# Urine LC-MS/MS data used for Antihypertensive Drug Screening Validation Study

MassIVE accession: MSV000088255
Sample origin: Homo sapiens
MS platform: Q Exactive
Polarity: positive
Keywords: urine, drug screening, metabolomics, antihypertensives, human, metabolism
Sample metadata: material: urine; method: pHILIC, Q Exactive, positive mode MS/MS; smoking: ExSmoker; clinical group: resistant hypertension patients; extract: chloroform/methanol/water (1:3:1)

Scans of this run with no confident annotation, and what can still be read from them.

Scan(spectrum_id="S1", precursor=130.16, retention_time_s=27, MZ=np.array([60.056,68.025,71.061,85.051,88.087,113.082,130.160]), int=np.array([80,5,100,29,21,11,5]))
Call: No formula scored well. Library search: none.

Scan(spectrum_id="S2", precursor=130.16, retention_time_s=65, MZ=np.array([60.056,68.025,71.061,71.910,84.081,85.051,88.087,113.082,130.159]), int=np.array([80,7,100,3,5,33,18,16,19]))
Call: No formula scored well. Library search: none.

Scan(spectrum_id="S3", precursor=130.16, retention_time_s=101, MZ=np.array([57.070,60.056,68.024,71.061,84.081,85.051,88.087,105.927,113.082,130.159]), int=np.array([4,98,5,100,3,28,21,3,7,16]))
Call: No formula scored well. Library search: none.

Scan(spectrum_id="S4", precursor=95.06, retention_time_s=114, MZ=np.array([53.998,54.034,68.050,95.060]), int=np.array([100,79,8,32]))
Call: Low-mass fragments fit 68.050 C4H6N+, 54.034 C3H4N+. No formula scored well. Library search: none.

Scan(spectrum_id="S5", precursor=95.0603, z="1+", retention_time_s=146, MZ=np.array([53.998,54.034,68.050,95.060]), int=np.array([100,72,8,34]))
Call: Low-mass fragments fit 68.050 C4H6N+, 54.034 C3H4N+. No formula scored well. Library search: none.

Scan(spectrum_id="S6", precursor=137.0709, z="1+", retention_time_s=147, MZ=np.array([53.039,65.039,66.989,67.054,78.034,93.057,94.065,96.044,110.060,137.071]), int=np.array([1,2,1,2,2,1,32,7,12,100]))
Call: Low-mass fragments fit 96.044 C5H6NO+, 94.065 C6H8N+, 78.034 C5H4N+, 67.054 C5H7+. No formula scored well. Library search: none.

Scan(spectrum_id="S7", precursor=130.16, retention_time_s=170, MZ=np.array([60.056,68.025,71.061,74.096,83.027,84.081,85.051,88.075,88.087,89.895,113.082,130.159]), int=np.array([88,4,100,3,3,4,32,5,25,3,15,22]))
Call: No formula scored well. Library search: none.

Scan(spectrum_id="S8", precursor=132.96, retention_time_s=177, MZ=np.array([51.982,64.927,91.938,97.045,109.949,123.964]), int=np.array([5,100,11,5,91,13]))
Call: Reads as inorganic or metal-containing ion. Estimated probability 0.80.

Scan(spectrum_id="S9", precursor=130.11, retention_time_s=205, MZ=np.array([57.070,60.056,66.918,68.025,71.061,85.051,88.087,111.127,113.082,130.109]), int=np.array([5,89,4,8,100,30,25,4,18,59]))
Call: Low-mass fragments fit 113.082 C4H9N4+, 88.087 C3H10N3+, 71.061 C3H7N2+, 57.070 C4H9+. No formula scored well. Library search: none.

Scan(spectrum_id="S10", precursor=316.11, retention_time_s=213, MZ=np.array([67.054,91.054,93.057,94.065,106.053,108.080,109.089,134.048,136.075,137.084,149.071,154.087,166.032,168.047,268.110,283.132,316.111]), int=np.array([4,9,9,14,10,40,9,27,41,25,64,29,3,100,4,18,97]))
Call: Low-mass fragments fit 136.075 C8H10NO+, 108.080 C7H10N+, 94.065 C6H8N+, 91.054 C7H7+. Often a marker: 136.075 (tyrosine immonium); isomers are possible. No formula scored well. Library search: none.

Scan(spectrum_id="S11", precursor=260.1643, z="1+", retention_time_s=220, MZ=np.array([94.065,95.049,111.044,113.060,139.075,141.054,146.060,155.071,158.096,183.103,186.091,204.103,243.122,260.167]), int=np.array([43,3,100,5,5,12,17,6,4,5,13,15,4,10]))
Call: Low-mass fragments fit 113.060 C6H9O2+, 111.044 C6H7O2+, 94.065 C6H8N+. No formula scored well. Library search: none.

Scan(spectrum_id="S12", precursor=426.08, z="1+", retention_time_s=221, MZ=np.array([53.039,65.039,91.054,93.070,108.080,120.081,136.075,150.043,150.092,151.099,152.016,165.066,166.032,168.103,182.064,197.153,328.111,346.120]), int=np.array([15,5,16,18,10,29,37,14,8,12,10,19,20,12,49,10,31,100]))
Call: Low-mass fragments fit 150.092 C9H12NO+, 136.075 C8H10NO+, 120.081 C8H10N+, 108.080 C7H10N+, 93.070 C7H9+, 91.054 C7H7+, 53.039 C4H5+. Often a marker: 136.075 (tyrosine immonium), 120.081 (phenylalanine immonium), 91.054 (benzyl or tropylium); isomers are possible. No formula scored well. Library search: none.

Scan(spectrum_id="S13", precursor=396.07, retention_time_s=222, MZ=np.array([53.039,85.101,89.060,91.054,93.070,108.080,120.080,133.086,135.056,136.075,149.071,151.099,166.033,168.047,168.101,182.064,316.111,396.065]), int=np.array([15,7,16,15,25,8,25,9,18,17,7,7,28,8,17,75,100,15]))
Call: Low-mass fragments fit 136.075 C8H10NO+, 133.086 C6H13O3+, 108.080 C7H10N+, 93.070 C7H9+, 91.054 C7H7+, 89.060 C4H9O2+, 85.101 C6H13+, 53.039 C4H5+. Often a marker: 136.075 (tyrosine immonium), 89.060 (polyethylene glycol unit); isomers are possible. No formula scored well. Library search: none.

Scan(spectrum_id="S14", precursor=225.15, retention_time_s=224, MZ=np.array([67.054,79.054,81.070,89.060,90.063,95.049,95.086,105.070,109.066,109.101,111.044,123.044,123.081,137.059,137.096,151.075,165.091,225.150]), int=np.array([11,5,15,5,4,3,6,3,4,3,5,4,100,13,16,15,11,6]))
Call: Low-mass fragments fit 137.096 C9H13O+, 123.081 C8H11O+, 95.086 C7H11+, 89.060 C4H9O2+, 81.070 C6H9+, 79.054 C6H7+, 67.054 C5H7+. No formula scored well. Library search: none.

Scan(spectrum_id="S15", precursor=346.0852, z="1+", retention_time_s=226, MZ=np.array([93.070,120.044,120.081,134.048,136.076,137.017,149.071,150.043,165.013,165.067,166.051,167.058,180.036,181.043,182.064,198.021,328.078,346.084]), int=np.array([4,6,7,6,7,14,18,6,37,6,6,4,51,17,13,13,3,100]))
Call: Low-mass fragments fit 136.076 C8H10NO+, 120.044 C7H6NO+, 93.070 C7H9+. No formula scored well. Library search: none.

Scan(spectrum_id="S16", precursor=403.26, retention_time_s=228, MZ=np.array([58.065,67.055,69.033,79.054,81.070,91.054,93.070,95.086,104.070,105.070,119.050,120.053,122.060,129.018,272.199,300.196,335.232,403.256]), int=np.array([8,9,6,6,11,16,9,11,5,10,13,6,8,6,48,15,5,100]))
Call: Low-mass fragments fit 129.018 C5H5O4+, 122.060 C7H8NO+, 105.070 C8H9+, 104.070 C4H10NO2+, 95.086 C7H11+, 93.070 C7H9+, 91.054 C7H7+, 81.070 C6H9+, 79.054 C6H7+, 69.033 C4H5O+, 67.055 C5H7+, 58.065 C3H8N+. Often a marker: 91.054 (benzyl or tropylium); isomers are possible. No formula scored well. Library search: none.

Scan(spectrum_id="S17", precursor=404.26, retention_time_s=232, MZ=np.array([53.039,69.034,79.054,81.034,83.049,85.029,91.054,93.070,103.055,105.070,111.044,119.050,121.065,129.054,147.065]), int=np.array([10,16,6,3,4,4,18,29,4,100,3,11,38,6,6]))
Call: Low-mass fragments fit 147.065 C6H11O4+, 129.054 C6H9O3+, 121.065 C8H9O+, 105.070 C8H9+, 93.070 C7H9+, 91.054 C7H7+, 79.054 C6H7+, 69.034 C4H5O+, 53.039 C4H5+. Often a marker: 91.054 (benzyl or tropylium); isomers are possible. No formula scored well. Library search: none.

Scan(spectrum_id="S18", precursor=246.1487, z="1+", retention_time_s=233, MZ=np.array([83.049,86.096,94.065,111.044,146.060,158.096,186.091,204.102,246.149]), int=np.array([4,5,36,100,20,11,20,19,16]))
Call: Low-mass fragments fit 158.096 C11H12N+, 111.044 C6H7O2+, 94.065 C6H8N+. No formula scored well. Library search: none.

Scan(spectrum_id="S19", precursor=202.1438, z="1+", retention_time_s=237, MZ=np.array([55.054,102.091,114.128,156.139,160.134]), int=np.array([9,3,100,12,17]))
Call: Low-mass fragments fit 114.128 C7H16N+, 55.054 C4H7+. No formula scored well. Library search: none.

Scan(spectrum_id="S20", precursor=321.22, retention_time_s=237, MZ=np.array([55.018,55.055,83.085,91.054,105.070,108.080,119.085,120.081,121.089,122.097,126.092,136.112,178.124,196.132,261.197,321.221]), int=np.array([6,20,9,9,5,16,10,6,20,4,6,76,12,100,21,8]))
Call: Low-mass fragments fit 119.085 C9H11+, 108.080 C7H10N+, 91.054 C7H7+, 83.085 C6H11+, 55.055 C4H7+, 55.018 C3H3O+. No formula scored well. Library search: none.

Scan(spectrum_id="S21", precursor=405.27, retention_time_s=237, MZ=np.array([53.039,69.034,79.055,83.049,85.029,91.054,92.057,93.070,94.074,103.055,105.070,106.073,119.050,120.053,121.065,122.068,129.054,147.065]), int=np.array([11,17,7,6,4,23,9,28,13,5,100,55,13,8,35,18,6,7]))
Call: Low-mass fragments fit 147.065 C6H11O4+, 129.054 C6H9O3+, 121.065 C8H9O+, 105.070 C8H9+, 93.070 C7H9+, 91.054 C7H7+, 83.049 C5H7O+, 79.055 C6H7+, 69.034 C4H5O+, 53.039 C4H5+. Often a marker: 91.054 (benzyl or tropylium); isomers are possible. No formula scored well. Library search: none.

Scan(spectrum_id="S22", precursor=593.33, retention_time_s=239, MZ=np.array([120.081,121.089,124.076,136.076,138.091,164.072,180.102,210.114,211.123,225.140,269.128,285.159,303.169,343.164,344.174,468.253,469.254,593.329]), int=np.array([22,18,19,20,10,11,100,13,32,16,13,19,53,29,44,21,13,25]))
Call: Low-mass fragments fit 138.091 C8H12NO+, 136.076 C8H10NO+. Often a marker: 136.076 (tyrosine immonium); isomers are possible. No formula scored well. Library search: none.

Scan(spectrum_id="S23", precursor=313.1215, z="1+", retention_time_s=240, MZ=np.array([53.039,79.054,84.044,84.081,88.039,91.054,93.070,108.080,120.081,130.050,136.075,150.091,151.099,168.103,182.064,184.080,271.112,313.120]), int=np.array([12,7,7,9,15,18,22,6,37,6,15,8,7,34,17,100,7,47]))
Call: Low-mass fragments fit 150.091 C9H12NO+, 130.050 C5H8NO3+, 120.081 C8H10N+, 108.080 C7H10N+, 93.070 C7H9+, 91.054 C7H7+, 88.039 C3H6NO2+, 84.081 C5H10N+, 84.044 C4H6NO+, 79.054 C6H7+, 53.039 C4H5+. Often a marker: 120.081 (phenylalanine immonium), 91.054 (benzyl or tropylium); isomers are possible. No formula scored well. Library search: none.

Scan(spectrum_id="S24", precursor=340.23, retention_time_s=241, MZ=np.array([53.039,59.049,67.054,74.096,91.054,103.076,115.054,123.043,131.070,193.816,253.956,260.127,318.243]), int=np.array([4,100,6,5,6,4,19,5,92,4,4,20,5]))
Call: Low-mass fragments fit 131.070 C6H11O3+, 115.054 C9H7+, 91.054 C7H7+, 67.054 C5H7+, 59.049 C3H7O+. No formula scored well. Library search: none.

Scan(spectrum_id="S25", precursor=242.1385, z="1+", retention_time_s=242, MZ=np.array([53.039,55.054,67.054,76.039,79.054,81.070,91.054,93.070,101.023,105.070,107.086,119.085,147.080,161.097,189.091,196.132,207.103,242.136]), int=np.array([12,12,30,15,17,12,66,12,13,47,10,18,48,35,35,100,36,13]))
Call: Low-mass fragments fit 119.085 C9H11+, 107.086 C8H11+, 105.070 C8H9+, 101.023 C4H5O3+, 93.070 C7H9+, 91.054 C7H7+, 81.070 C6H9+, 79.054 C6H7+, 76.039 C2H6NO2+, 67.054 C5H7+, 55.054 C4H7+, 53.039 C4H5+. Often a marker: 91.054 (benzyl or tropylium); isomers are possible. No formula scored well. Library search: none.
